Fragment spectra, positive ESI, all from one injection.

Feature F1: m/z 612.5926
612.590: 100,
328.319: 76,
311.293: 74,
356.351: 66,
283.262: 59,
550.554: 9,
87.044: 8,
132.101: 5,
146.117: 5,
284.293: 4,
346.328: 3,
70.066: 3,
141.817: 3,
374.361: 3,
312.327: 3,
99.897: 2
Formula candidates: C38H78NO4+, score 0.83. If C38H78NO4+: fragment formulas: 550.554 C36H72NO2+, 356.351 C22H46NO2+, 328.319 C20H42NO2+, 311.293 C20H39O2+, 284.293 C18H38NO+, 283.262 C18H35O2+, 87.044 C4H7O2+. RT 79.2 min.

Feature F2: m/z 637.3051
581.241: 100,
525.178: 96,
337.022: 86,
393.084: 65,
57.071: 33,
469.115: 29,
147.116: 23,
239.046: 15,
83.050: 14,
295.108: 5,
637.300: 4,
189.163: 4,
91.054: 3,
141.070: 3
Tentatively CC(C)(C)c1ccc(OP2(=O)OCC3(CO2)COP(=O)(Oc2ccc(C(C)(C)C)cc2C(C)(C)C)OC3)c(C(C)(C)C)c1 (C33H50O8P2, [M+H]+). Likely class: Organic phosphoric acids and derivatives. RT 79.4 min.
Possible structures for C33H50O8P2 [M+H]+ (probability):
  CC(C)(C)c1ccc(OP2(=O)OCC3(CO2)COP(=O)(Oc2ccc(C(C)(C)C)cc2C(C)(C)C)OC3)c(C(C)(C)C)c1, p=0.65
  other, p=0.35
Peak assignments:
  57.071: C4H9+
  83.050: C5H7O+
  147.116: C11H15+
  239.046: C11H12O4P+
  337.022: C11H15O8P2+
  393.084: C15H23O8P2+
  469.115: C21H27O8P2+
  525.178: C25H35O8P2+
  581.241: C29H43O8P2+ (C4H8 lost)
  637.300: C33H51O8P2+ precursor

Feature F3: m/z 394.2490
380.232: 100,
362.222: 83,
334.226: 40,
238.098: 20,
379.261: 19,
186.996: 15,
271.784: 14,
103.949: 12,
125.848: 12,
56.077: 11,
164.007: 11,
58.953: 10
Formula candidates: C24H32N3O2+, score 0.36. Precursor loses CH4O to 362.222, C2H4O2 to 334.226. RT 79.7 min.

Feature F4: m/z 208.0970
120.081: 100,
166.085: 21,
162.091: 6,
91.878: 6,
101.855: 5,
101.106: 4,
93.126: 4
[M+H]+ of C11H13NO3; probably N-acetylphenylalanine, CC(=O)NC(Cc1ccccc1)C(=O)O or a near isomer. RT 79.7 min.
Possible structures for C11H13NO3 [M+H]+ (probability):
  N-acetylphenylalanine, CC(=O)NC(Cc1ccccc1)C(=O)O, p=0.45
  other, p=0.55
Peak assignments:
  120.081: C8H10N+ (C3H4O3 lost)
  162.091: C10H12NO+ (CH2O2 lost)
  166.085: C9H12NO2+ (C2H2O lost)

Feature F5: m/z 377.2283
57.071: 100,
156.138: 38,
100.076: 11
Formula candidates: C17H33N2O7+, score 0.40. By mass alone: 100.076 C5H10NO+, 57.071 C4H9+. RT 79.8 min.

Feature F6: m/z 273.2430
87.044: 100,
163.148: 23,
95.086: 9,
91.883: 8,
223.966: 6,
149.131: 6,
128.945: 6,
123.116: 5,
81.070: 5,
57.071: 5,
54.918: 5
Ion C16H33O3+, likely [M+H]+ of C16H32O3; structure open. RT 80.0 min.
Possible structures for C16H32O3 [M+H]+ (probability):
  2-dodecoxyethyl acetate, CCCCCCCCCCCCOCCOC(C)=O, p=0.37
  dodecyl 4-hydroxybutanoate, CCCCCCCCCCCCOC(=O)CCCO, p=0.08
  5-hydroxy-hexadecanoic acid, CCCCCCCCCCCC(O)CCCC(=O)O, p=0.04
  hexyl 3-hexoxy-2-methylpropanoate, CCCCCCOCC(C)C(=O)OCCCCCC, p=0.03
  other, p=0.48
Peak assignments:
  57.071: C4H9+
  81.070: C6H9+
  87.044: C4H7O2+
  95.086: C7H11+
  123.116: C9H15+
  149.131: C11H17+

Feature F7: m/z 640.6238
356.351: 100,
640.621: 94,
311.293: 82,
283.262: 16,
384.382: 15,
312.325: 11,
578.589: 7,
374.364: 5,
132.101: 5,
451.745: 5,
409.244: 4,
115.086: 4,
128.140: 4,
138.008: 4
Best ion formula, uncertain: C40H82NO4+. RT 80.0 min.
Peak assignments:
  132.101: C6H14NO2+
  283.262: C18H35O2+
  311.293: C20H39O2+
  312.325: C20H42NO+
  356.351: C22H46NO2+
  374.364: C22H48NO3+
  384.382: C24H50NO2+
  578.589: C38H76NO2+ (C2H6O2 lost)
  640.621: C40H82NO4+ precursor

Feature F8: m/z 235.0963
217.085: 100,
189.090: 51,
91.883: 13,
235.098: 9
Ion C13H15O4+, likely [M+H]+ of C13H14O4; structure open. RT 80.4 min.
Possible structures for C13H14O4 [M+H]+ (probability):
  Clearanol C, C=C1OC(=O)c2c(O)cc(OC)c(C)c2C1C, p=0.15
  other, p=0.85
Peak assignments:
  189.090: C12H13O2+ (CH2O2 lost)
  217.085: C13H13O3+ (H2O lost)
  235.098: C13H15O4+ precursor

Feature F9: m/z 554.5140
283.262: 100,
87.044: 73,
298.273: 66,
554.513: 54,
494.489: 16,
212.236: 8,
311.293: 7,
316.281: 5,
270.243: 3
Ion C34H68NO4+, likely [M+H]+ of C34H67NO4; structure open. RT 80.4 min.
Possible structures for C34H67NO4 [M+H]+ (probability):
  CCCCCCCCCCCCCCCC(=O)OCCN(CCCCCCCCCCCC)CCOC(C)=O (in silico), p=0.12
  other, p=0.88
Peak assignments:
  87.044: C4H7O2+
  212.236: C14H30N+
  283.262: C18H35O2+
  298.273: C18H36NO2+
  311.293: C20H39O2+
  494.489: C32H64NO2+ (C2H4O2 lost)
  554.513: C34H68NO4+ precursor

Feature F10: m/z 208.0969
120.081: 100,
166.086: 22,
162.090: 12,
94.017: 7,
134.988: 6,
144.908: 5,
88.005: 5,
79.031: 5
[M+H]+ of C11H13NO3; probably N-acetylphenylalanine, CC(=O)NC(Cc1ccccc1)C(=O)O or a near isomer. Likely class: Carboxylic acids and derivatives. RT 80.8 min.
Possible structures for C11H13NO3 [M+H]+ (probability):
  N-acetylphenylalanine, CC(=O)NC(Cc1ccccc1)C(=O)O, p=0.45
  other, p=0.55
Peak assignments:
  120.081: C8H10N+ (C3H4O3 lost)
  162.090: C10H12NO+ (CH2O2 lost)
  166.086: C9H12NO2+ (C2H2O lost)

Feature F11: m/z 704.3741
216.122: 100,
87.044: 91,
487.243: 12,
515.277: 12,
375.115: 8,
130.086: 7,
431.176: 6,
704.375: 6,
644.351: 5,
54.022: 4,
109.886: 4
By mass alone: 130.086 C6H12NO2+, 87.044 C4H7O2+. RT 81.2 min.

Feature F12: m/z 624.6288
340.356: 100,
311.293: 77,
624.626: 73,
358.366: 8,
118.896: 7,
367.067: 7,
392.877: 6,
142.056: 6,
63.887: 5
Ion C40H82NO3+, likely [M+H]+ of C40H81NO3; structure open. RT 81.4 min.
Possible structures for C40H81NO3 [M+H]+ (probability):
  2-[2-hydroxyethyl(octadecyl)amino]ethyl octadecanoate, CCCCCCCCCCCCCCCCCCN(CCO)CCOC(=O)CCCCCCCCCCCCCCCCC, p=0.30
  other, p=0.70
Peak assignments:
  311.293: C20H39O2+
  340.356: C22H46NO+
  358.366: C22H48NO2+
  624.626: C40H82NO3+ precursor

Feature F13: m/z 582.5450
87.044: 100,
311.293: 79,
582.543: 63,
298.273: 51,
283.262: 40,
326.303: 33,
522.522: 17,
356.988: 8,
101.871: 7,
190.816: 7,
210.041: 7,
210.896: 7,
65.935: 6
Best ion formula, uncertain: C36H72NO4+. Likely class: Fatty Acyls. RT 81.6 min.
Peak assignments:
  87.044: C4H7O2+
  283.262: C18H35O2+
  298.273: C18H36NO2+
  311.293: C20H39O2+
  326.303: C20H40NO2+
  522.522: C34H68NO2+ (C2H4O2 lost)
  582.543: C36H72NO4+ precursor

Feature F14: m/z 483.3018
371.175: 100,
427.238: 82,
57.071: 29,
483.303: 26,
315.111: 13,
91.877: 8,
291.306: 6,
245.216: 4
Ion C30H44O3P+, likely [M+H]+ of C30H43O3P; structure open. Likely class: Benzene and substituted derivatives. RT 81.7 min.
Possible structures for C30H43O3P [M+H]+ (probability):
  CC(C)(C)c1cc2c(c(C(C)(C)C)c1)OP(C=O)Oc1c(cc(C(C)(C)C)cc1C(C)(C)C)C2, p=0.21
  other, p=0.79
Peak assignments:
  57.071: C4H9+
  371.175: C22H28O3P+
  427.238: C26H36O3P+ (C4H8 lost)
  483.303: C30H44O3P+ precursor

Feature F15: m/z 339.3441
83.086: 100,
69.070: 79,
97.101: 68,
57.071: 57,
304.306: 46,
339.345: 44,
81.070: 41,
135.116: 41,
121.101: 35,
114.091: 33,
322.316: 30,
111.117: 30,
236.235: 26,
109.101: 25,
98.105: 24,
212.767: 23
Tentatively the lipid FA 22:1 amide (C22H43NO, [M+H]+). What was isolated is the M+1 isotope of that ion. RT 81.7 min.

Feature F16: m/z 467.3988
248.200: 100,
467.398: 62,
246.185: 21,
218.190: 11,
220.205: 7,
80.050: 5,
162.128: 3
Formula candidates: C31H51N2O+, score 0.87. If right, neutral C31H50N2O, [M+H]+. If C31H51N2O+: fragments: 248.200 C16H26NO+, 246.185 C16H24NO+, 220.205 C15H26N+, 218.190 C15H24N+, 80.050 C5H6N+. RT 84.5 min.

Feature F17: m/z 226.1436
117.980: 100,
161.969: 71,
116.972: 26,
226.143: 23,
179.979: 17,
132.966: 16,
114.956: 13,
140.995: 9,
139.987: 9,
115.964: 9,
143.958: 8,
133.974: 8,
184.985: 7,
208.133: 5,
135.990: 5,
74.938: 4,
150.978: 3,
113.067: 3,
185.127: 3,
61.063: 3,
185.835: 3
Reads as inorganic or metal-containing ion. RT 88.3 min.

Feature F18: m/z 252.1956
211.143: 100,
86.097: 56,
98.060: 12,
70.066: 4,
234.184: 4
Ion formula C15H26NO2+; adduct and structure open. Some main peaks are unassigned, so the spectrum may be mixed. RT 88.5 min.

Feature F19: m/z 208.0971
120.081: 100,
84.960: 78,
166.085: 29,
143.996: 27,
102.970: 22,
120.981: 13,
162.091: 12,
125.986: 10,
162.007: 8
Tentatively N-acetylphenylalanine, CC(=O)NC(Cc1ccccc1)C(=O)O (C11H13NO3, [M+H]+). RT 88.5 min.

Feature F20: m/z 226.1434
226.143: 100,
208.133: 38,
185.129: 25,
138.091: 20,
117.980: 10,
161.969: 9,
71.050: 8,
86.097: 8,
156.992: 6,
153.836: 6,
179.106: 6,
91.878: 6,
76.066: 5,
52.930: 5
Ion C12H20NO3+, likely [M+H]+ of C12H19NO3; structure open. RT 89.0 min.
Peak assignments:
  71.050: C4H7O+
  86.097: C5H12N+
  138.091: C8H12NO+ (C4H8O2 lost)
  179.106: C11H15O2+ (CH5NO lost)
  208.133: C12H18NO2+ (H2O lost)
  226.143: C12H20NO3+ precursor

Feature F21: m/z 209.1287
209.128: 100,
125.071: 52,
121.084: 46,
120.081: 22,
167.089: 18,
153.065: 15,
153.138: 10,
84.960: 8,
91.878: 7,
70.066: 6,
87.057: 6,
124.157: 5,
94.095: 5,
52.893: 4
Best ion formula, uncertain: C11H17N2O2+. RT 89.3 min.
Peak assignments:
  70.066: C4H8N+
  120.081: C8H10N+ (C3H7NO2 lost)
  125.071: C6H9N2O+ (C5H8O lost)
  153.065: C7H9N2O2+ (C4H8 lost)
  153.138: C9H17N2+ (C2O2 lost)
  209.128: C11H17N2O2+ precursor

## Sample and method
Organism: Streptomyces coelicolor
Instrument: Diones UltiMate 3000
Study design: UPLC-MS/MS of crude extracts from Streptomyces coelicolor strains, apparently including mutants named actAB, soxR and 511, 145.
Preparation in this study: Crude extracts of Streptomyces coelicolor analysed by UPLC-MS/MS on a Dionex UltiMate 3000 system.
Project: Streptomyces data August 2019
Tags: Streptomyces
